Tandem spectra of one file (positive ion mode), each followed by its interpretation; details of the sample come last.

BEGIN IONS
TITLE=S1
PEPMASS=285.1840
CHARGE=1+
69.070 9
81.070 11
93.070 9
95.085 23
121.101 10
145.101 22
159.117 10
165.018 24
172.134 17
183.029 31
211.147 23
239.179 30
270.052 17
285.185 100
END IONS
Precursor loses CH2O2 to 239.179. Small ions: 159.117 C12H15+, 145.101 C11H13+, 121.101 C9H13+, 95.085 C7H11+, 81.070 C6H9+. No confident formula. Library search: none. Eluted at 3.9 min.

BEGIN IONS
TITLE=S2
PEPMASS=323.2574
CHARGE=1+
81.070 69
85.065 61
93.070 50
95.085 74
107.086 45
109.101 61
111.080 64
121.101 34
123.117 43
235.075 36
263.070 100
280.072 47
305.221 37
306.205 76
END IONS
The ion is C20H35O3+. Eluted at 4.0 min.

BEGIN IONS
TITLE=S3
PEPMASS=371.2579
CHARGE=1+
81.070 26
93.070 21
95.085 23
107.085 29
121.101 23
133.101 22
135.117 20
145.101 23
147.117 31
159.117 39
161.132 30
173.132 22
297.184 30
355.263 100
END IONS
The ion is C24H35O3+. Likely class: Steroids and steroid derivatives. Eluted at 4.0 min.
Possible structures for C24H38O5 [M+H-2H2O]+ (probability): CC(CCC(=O)O)C1CCC2C3C(O)C(=O)C4CC(O)CCC4(C)C3CCC12C, p=10% | none of these, p=90%

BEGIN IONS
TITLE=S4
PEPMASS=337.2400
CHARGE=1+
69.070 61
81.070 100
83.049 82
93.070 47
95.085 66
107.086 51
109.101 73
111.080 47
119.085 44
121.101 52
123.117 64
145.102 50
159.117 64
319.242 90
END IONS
Small ions: 159.117 C12H15+, 109.101 C8H13+, 95.085 C7H11+, 83.049 C5H7O+, 81.070 C6H9+. No confident formula. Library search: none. Eluted at 4.1 min.

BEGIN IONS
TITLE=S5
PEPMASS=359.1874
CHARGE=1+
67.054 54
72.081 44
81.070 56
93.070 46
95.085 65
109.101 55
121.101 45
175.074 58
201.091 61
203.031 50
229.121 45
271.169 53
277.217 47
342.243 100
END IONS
Small ions: 109.101 C8H13+, 95.085 C7H11+, 93.070 C7H9+, 81.070 C6H9+, 67.054 C5H7+. No confident formula. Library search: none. Eluted at 4.2 min.

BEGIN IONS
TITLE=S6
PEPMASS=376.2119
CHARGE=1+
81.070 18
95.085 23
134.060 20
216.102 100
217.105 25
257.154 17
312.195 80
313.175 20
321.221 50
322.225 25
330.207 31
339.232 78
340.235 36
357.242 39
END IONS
Precursor loses CH2O2 to 330.207. Tentative composition C21H30NO5+. Another ion of the same compound would help confirm this. Eluted at 4.2 min.

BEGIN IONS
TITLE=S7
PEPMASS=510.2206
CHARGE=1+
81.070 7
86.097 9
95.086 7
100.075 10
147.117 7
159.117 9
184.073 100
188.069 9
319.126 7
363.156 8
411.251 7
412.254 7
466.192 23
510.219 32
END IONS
Small ions: 159.117 C12H15+, 147.117 C11H15+, 100.075 C5H10NO+, 95.086 C7H11+, 86.097 C5H12N+. No confident formula. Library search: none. Eluted at 4.2 min.

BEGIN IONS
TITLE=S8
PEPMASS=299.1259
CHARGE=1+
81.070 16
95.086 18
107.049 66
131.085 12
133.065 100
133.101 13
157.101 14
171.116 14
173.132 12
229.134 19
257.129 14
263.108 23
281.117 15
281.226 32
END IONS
[M+H]+ of C18H18O4, probably Enterolactone, O=C1OCC(Cc2cccc(O)c2)C1Cc1cccc(O)c1. Likely class: Furanoid lignans. Eluted at 4.3 min.
Possible structures for C18H18O4 [M+H]+ (probability): Enterolactone, O=C1OCC(Cc2cccc(O)c2)C1Cc1cccc(O)c1, p=72% | 4,5-bis[(3-hydroxyphenyl)methyl]oxolan-3-one, O=C1COC(Cc2cccc(O)c2)C1Cc1cccc(O)c1, p=4% | none of these, p=24%

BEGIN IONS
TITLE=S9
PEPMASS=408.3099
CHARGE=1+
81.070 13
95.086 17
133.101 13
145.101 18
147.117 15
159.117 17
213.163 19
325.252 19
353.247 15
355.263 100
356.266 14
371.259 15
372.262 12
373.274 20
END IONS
Precursor loses H2O + NH3 to 373.274. Tentatively 7alpha-hydroxy-3-oxo-5beta-cholan-24-oate, CC(CCC(=O)O)C1CCC2C3C(O)CC4CC(=O)CCC4(C)C3CCC12C or a related isomer (C24H38O4, [M+NH4]+). Likely class: Steroids and steroid derivatives. Eluted at 4.3 min.
Possible structures for C24H38O4 [M+NH4]+ (probability): Apocholic acid, CC(CCC(=O)O)C1CCC2=C3CCC4CC(O)CCC4(C)C3CC(O)C21C, p=30% | 7alpha-hydroxy-3-oxo-5beta-cholan-24-oate, CC(CCC(=O)O)C1CCC2C3C(O)CC4CC(=O)CCC4(C)C3CCC12C, p=12% | none of these, p=58%

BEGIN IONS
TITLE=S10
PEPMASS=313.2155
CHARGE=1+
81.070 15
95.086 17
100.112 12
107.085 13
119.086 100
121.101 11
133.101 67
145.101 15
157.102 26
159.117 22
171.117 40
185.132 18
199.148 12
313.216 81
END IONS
Tentative composition C21H29O2+. Eluted at 4.3 min.

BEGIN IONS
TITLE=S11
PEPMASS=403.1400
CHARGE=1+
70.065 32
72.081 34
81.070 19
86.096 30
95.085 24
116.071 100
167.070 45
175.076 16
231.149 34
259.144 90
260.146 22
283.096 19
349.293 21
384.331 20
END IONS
Small ions: 116.071 C5H10NO2+, 95.085 C7H11+, 86.096 C5H12N+, 72.081 C4H10N+, 70.065 C4H8N+. Possible markers: 86.096 (leucine or isoleucine immonium), 70.065 (proline immonium). No confident formula. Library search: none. Eluted at 4.3 min.

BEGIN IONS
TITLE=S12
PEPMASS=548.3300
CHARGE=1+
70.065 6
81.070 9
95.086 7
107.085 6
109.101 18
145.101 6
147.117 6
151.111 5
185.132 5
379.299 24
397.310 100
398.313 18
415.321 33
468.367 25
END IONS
Small ions: 147.117 C11H15+, 145.101 C11H13+, 109.101 C8H13+, 95.086 C7H11+, 81.070 C6H9+. No confident formula. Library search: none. Eluted at 4.3 min.

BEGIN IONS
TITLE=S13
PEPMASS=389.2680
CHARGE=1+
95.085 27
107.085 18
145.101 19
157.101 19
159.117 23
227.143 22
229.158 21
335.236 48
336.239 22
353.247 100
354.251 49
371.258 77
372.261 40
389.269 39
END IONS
Precursor loses H2O to 371.258, 2 H2O to 353.247, 3 H2O to 335.236. [M+H-2H2O]+ of C24H40O6; probably CC(CCC(=O)O)C1CCC2C3C(O)C(O)C4CC(O)CCC4(C)C3CC(O)C12C or a near isomer. Likely class: Steroids and steroid derivatives. Eluted at 4.3 min.
Possible structures (probability): 3beta,7alpha,12alpha-Trihydroxychol-5-en-24-oic Acid, CC(CCC(=O)O)C1CCC2C3C(O)C=C4CC(O)CCC4(C)C3CC(O)C12C as [M+H-H2O]+, p=11% | CC(CCC(=O)O)C1CCC2C3C(O)C(O)C4CC(O)CCC4(C)C3CC(O)C12C as [M+H-2H2O]+, p=5% | CC(CCC(=O)O)C1CCC2C3C(=O)C(O)C4CC(O)CCC4(C)C3CCC12C as [M+H-H2O]+, p=4% | none of these, p=80%

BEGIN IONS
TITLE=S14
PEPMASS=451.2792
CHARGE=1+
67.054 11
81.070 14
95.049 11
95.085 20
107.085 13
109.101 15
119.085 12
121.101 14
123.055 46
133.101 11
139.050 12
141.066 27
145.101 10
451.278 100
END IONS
Small ions: 141.066 C6H9N2O2+, 123.055 C6H7N2O+, 109.101 C8H13+, 95.085 C7H11+, 81.070 C6H9+. Ranked ion formulas (unconfirmed): C24H39N2O6+, score 0.66. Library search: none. Eluted at 4.5 min.

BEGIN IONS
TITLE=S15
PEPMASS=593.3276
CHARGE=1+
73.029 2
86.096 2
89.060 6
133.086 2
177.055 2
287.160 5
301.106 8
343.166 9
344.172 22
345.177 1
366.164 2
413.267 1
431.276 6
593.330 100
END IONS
Precursor loses C6H10O5 to 431.276. Small ions: 133.086 C6H13O3+, 89.060 C4H9O2+, 86.096 C5H12N+, 73.029 C3H5O2+. Possible markers: 89.060 (polyethylene glycol unit). No confident formula. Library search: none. Eluted at 4.5 min.

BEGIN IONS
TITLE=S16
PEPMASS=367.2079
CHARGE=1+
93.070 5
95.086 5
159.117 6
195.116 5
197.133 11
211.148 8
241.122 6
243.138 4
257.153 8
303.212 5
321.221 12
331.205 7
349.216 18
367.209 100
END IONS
Small ions: 159.117 C12H15+, 95.086 C7H11+, 93.070 C7H9+. No confident formula. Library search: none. Eluted at 4.5 min.

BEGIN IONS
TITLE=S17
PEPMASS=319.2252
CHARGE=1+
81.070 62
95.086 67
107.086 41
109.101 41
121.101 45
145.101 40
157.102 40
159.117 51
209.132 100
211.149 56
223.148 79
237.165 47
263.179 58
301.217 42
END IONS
Tentative composition C20H31O3+. Eluted at 4.6 min.

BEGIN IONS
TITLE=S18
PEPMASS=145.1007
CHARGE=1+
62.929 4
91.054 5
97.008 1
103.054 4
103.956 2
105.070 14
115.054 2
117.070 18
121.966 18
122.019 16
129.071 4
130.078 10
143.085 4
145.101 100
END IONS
Precursor loses C2H4 to 117.070, C3H6 to 103.054. Likely formula C11H14O ([M+H-H2O]+, ion C11H13+). This scan alone may not settle the call. Eluted at 4.6 min.

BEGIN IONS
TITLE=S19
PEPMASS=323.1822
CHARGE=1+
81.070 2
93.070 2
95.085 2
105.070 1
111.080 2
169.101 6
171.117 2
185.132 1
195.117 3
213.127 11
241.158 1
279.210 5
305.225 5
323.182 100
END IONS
Tentative composition C16H28NaO5+. Another ion of the same compound would help confirm this. Eluted at 4.6 min.

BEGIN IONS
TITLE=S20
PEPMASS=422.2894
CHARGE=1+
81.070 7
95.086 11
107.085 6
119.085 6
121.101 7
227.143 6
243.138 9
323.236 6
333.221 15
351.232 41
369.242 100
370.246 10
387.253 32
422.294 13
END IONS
Precursor loses H2O + NH3 to 387.253. Tentatively 3a-7,12-diketo-cholanic-acid, CC(CCC(=O)O)C1CCC2C3C(=O)CC4CC(O)CCC4(C)C3CC(=O)C12C or a related isomer (C24H36O5, [M+NH4]+). Eluted at 4.7 min.
Possible structures for C24H36O5 [M+NH4]+ (probability): 3a-7,12-diketo-cholanic-acid, CC(CCC(=O)O)C1CCC2C3C(=O)CC4CC(O)CCC4(C)C3CC(=O)C12C, p=45% | none of these, p=55%

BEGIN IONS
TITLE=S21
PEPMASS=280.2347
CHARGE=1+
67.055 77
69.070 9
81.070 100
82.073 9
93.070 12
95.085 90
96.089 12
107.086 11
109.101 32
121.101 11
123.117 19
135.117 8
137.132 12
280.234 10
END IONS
The ion is C18H31O2+. Likely class: Fatty Acyls. The selected precursor is its M+1 isotope peak. Eluted at 4.8 min.

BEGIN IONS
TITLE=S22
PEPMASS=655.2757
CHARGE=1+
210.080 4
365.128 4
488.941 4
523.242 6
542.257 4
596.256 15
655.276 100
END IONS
Tentative composition C36H39N4O8+. This scan alone may not settle the call. Eluted at 4.8 min.

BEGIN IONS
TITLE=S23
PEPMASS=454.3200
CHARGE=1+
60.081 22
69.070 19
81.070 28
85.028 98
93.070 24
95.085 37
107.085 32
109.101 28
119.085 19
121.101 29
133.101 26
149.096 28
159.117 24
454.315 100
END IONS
Small ions: 149.096 C10H13O+, 121.101 C9H13+, 107.085 C8H11+, 95.085 C7H11+, 85.028 C4H5O2+. Possible markers: 85.028 (the acylcarnitine marker). No confident formula. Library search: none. Eluted at 5.0 min.

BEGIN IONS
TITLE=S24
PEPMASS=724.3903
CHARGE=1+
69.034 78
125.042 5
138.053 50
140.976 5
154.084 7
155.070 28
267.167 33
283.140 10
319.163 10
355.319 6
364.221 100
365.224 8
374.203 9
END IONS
Tentative composition C36H55N5NaO9+. Another ion of the same compound would help confirm this. Eluted at 5.4 min.

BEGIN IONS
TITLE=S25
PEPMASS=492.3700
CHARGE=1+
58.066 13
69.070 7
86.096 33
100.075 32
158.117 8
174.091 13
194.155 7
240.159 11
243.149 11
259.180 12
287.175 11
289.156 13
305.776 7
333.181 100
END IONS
Tentative composition C29H50NO5+. This scan alone may not settle the call. Eluted at 5.4 min.

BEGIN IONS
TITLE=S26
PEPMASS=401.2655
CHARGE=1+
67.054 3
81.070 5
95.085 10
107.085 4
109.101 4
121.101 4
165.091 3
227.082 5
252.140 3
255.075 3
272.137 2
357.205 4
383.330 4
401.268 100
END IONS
Likely formula C23H38O4 ([M+Na]+, ion C23H38NaO4+). Eluted at 5.4 min.

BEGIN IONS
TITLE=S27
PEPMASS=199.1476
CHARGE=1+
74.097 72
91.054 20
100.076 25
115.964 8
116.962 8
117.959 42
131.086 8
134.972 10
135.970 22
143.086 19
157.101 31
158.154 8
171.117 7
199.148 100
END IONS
Precursor loses C2H4 to 171.117, C3H6 to 157.101, C4H8 to 143.086, C5H8 to 131.086. Tentative composition C15H19+. Eluted at 5.5 min.

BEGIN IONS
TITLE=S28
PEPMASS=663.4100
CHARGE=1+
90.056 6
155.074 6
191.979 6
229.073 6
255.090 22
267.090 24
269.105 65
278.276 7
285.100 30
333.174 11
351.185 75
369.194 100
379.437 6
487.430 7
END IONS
Ranked ion formulas (unconfirmed): C29H65N2O10P2+, score 0.19. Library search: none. Eluted at 5.6 min.

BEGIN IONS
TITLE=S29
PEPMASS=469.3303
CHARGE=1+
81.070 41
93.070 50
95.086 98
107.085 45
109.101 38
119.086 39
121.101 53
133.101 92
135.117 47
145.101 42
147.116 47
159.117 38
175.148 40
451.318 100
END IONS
Likely formula C30H44O4 ([M+H]+, ion C30H45O4+). Likely class: Prenol lipids. Eluted at 5.7 min.
Possible structures for C30H44O4 [M+H]+ (probability): CC1(C(=O)O)CCC2(C)CCC3(C)C(=C2C1)CC(=O)C1C2(C)CCC(=O)C(C)(C)C2CCC13C, p=7% | CC1(C)CCC23CCC4(C)C(CCC5C6(C)CC(=O)C(=O)C(C)(C)C6CCC54C)C2C1OC3=O, p=3% | none of these, p=90%

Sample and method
Source: Homo sapiens
Acquired on: Q Exactive
Preparation in this study: Fecal samples resuspended in 5 or 50 percent ACN or MeOH; Q Exactive LC-MS/MS.
Extract: 5% methanol
Material: feces
Data set: Fecal characterization test dataset
MassIVE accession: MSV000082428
